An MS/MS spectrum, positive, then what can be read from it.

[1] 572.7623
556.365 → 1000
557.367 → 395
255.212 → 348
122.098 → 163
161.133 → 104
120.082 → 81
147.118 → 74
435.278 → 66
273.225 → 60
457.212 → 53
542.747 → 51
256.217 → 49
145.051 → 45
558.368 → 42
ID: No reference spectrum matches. Formula: undetermined. By mass alone: 161.133 C12H17+, 147.118 C11H15+, 122.098 C8H12N+, 120.082 C8H10N+. Retention time: 4.2 min.

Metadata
Source given for the study: food metagenome
Acquired on: maXis
Study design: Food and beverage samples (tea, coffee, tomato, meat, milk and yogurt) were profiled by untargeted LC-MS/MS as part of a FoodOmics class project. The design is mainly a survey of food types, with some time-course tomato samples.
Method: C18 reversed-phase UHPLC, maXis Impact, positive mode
Extract: ethanol
Material: tomato
Dataset: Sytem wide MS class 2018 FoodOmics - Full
Keywords: GFOP, MS course project, food, beverage, tomato, tea
